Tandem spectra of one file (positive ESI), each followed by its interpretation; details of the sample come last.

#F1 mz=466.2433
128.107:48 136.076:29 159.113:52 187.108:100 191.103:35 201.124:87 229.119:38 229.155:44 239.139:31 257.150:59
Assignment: Low-mass fragments fit 159.113 C7H15N2O2+, 128.107 C7H14NO+. No formula scored well. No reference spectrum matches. tR 1.5 min.

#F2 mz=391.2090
116.071:12[C5H10NO2+] 129.102:6 229.155:17[C11H21N2O3+] 230.139:24[C11H20NO4+] 307.166:100[C16H23N2O4+] 308.169:11 337.177:9[C17H25N2O5+] 355.187:87[C17H27N2O6+] 356.191:11 373.198:19[C17H29N2O7+]
Assignment: Ion formula probably C17H31N2O8+. Confidence 0.76. tR 1.5 min.

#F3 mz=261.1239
107.049:7[C7H7O+] 132.102:4 136.076:49 137.079:2 147.044:4[C9H7O2+] 155.082:9[C7H11N2O2+] 197.129:13 233.129:11[C13H17N2O2+] 243.134:4 261.124:100[C14H17N2O3+ precursor]
Assignment: [M+H]+ of C14H16N2O3; probably cyclo(tyrosyl-prolyl), O=C1NC(Cc2ccc(O)cc2)C(=O)N2CCCC12 or a near isomer. Likely class: Carboxylic acids and derivatives. Confidence 0.82. tR 1.5 min.
Ranked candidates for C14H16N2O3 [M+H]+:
- cyclo(tyrosyl-prolyl), O=C1NC(Cc2ccc(O)cc2)C(=O)N2CCCC12, p=0.82
- something else, p=0.18

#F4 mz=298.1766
120.081:10 167.155:100[C10H19N2+] 168.158:6 195.150:83[C11H19N2O+] 196.153:7 201.124:36[C9H17N2O3+] 223.145:69[C12H19N2O2+] 224.148:6 275.118:9 298.177:71[C14H24N3O4+ precursor]
Assignment: Ion formula probably C14H24N3O4+. Confidence 0.52. tR 1.5 min.

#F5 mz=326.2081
126.055:6[C6H8NO2+] 132.066:4 183.150:7[C10H19N2O+] 195.113:7[C10H15N2O2+] 211.145:6[C11H19N2O2+] 213.124:16[C10H17N2O3+] 229.155:100[C11H21N2O3+] 230.159:6 303.114:3 326.208:54[C16H28N3O4+ precursor]
Assignment: Tentatively Pro-Pro-Ile, CCC(C)C(NC(=O)C1CCCN1C(=O)C1CCCN1)C(=O)O or a related isomer (C16H27N3O4, [M+H]+). Likely class: Polypeptides. Confidence 0.51. tR 1.5 min.
Ranked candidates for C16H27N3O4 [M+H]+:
- Pro-Ile-Pro, CCC(C)C(NC(=O)C1CCCN1)C(=O)N1CCCC1C(=O)O, p=0.20
- Pro-Pro-Ile, CCC(C)C(NC(=O)C1CCCN1C(=O)C1CCCN1)C(=O)O, p=0.11
- Pro-Leu-Pro, CC(C)CC(NC(=O)C1CCCN1)C(=O)N1CCCC1C(=O)O, p=0.08
- Pro-Pro-Leu, CC(C)CC(NC(=O)C1CCCN1C(=O)C1CCCN1)C(=O)O, p=0.05
- something else, p=0.56

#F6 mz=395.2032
116.071:41[C5H10NO2+] 132.102:36[C6H14NO2+] 187.144:15[C9H19N2O2+] 211.145:36[C11H19N2O2+] 215.140:22[C10H19N2O3+] 229.155:14[C11H21N2O3+] 233.150:100[C10H21N2O4+] 257.150:92[C12H21N2O4+] 275.161:80[C12H23N2O5+] 311.161:42[C15H23N2O5+]
Assignment: Ion formula probably C16H31N2O9+. Confidence 0.53. tR 1.5 min.

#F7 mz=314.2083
110.072:4 116.071:4 129.102:4 169.134:100[C9H17N2O+] 170.137:5 197.129:52[C10H17N2O2+] 198.132:3 215.140:4[C10H19N2O3+] 217.155:11[C10H21N2O3+] 314.208:6[C15H28N3O4+ precursor]
Assignment: [M+H]+ of C15H27N3O4; probably Pro-Val-Val, CC(C)C(NC(=O)C(NC(=O)C1CCCN1)C(C)C)C(=O)O or a near isomer. Likely class: Polypeptides. Confidence 0.79. tR 1.5 min.
Ranked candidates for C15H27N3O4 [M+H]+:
- Pro-Val-Val, CC(C)C(NC(=O)C(NC(=O)C1CCCN1)C(C)C)C(=O)O, p=0.79
- something else, p=0.21

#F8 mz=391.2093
116.071:62[C5H10NO2+] 128.107:81[C7H14NO+] 129.102:16 149.024:13[C8H5O3+] 229.155:29[C11H21N2O3+] 230.139:26[C11H20NO4+] 271.166:100[C13H23N2O4+] 307.166:91[C16H23N2O4+] 308.170:12 355.187:61[C17H27N2O6+]
Assignment: Ion formula probably C17H31N2O8+. This scan alone may not settle the call. Confidence 0.68. tR 1.6 min.

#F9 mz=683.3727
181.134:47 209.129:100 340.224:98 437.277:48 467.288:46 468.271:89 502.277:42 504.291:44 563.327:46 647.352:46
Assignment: Precursor loses 2 H2O to 647.352. No formula scored well. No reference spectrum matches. tR 1.6 min.

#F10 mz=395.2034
116.071:37[C5H10NO2+] 132.102:37[C6H14NO2+] 203.103:51[C8H15N2O4+] 211.145:32[C11H19N2O2+] 215.140:24[C10H19N2O3+] 231.098:26[C9H15N2O5+] 233.150:100[C10H21N2O4+] 257.150:74[C12H21N2O4+] 275.161:67[C12H23N2O5+] 311.161:47[C15H23N2O5+]
Assignment: Ion formula probably C16H31N2O9+. Confidence 0.53. tR 1.6 min.

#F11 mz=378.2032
116.071:4 136.076:4 165.055:1 169.134:18[C9H17N2O+] 182.081:3 197.129:14[C10H17N2O2+] 235.145:5[C13H19N2O2+] 279.134:100[C14H19N2O4+] 280.138:9 378.203:7[C19H28N3O5+ precursor]
Assignment: Tentatively Val-Pro-Tyr, CC(C)C(N)C(=O)N1CCCC1C(=O)NC(Cc1ccc(O)cc1)C(=O)O or a related isomer (C19H27N3O5, [M+H]+). Likely class: Carboxylic acids and derivatives. Confidence 0.63. tR 1.6 min.
Ranked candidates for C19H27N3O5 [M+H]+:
- Val-Pro-Tyr, CC(C)C(N)C(=O)N1CCCC1C(=O)NC(Cc1ccc(O)cc1)C(=O)O, p=0.63
- something else, p=0.37

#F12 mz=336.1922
120.081:64 121.084:3 189.124:8[C8H17N2O3+] 219.150:100[C13H19N2O+] 220.153:8 247.144:14[C14H19N2O2+] 248.148:1
Assignment: Tentatively Phe-Val-Ala, CC(NC(=O)C(NC(=O)C(N)Cc1ccccc1)C(C)C)C(=O)O or a related isomer (C17H25N3O4, [M+H]+). Confidence 0.51. tR 1.6 min.
Ranked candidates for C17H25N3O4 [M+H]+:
- Phe-Val-Ala, CC(NC(=O)C(NC(=O)C(N)Cc1ccccc1)C(C)C)C(=O)O, p=0.35
- something else, p=0.65

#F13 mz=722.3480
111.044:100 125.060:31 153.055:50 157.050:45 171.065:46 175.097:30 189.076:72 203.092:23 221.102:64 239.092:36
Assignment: Low-mass fragments fit 171.065 C8H11O4+, 157.050 C7H9O4+, 153.055 C8H9O3+, 125.060 C7H9O2+, 111.044 C6H7O2+. No formula scored well. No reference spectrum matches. tR 1.7 min.

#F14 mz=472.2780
129.102:38 167.082:60[C8H11N2O2+] 185.092:71[C8H13N2O3+] 213.160:28[C11H21N2O2+] 229.155:50[C11H21N2O3+] 245.114:46[C10H17N2O5+] 280.166:95[C14H22N3O3+] 298.177:100[C14H24N3O4+] 369.250:38[C18H33N4O4+] 472.278:32[C21H38N5O7+ precursor]
Assignment: Ion formula probably C21H38N5O7+. Confidence 0.75. tR 1.7 min.

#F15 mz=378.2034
136.076:6 158.097:8[C11H12N+] 169.134:19[C9H17N2O+] 197.129:13[C10H17N2O2+] 233.129:6[C13H17N2O2+] 235.145:6[C13H19N2O2+] 279.134:100[C14H19N2O4+] 280.138:9 297.054:9 378.203:7[C19H28N3O5+ precursor]
Assignment: Tentatively Val-Pro-Tyr, CC(C)C(N)C(=O)N1CCCC1C(=O)NC(Cc1ccc(O)cc1)C(=O)O or a related isomer (C19H27N3O5, [M+H]+). Likely class: Carboxylic acids and derivatives. Confidence 0.65. tR 1.7 min.
Ranked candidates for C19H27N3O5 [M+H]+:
- Val-Pro-Tyr, CC(C)C(N)C(=O)N1CCCC1C(=O)NC(Cc1ccc(O)cc1)C(=O)O, p=0.65
- something else, p=0.35

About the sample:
Species: Mycobacterium sp. OK887
Mass spectrometer: Q Exactive
Preparation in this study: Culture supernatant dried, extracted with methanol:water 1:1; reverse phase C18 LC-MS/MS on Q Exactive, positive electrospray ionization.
Medium: R2A
Material: culture supernatant
Extract: methanol-water (1:1)
Strain: Mycobacterium sp. OK887
Method: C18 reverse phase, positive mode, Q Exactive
Data set: Populus trees 153 microbial isolates
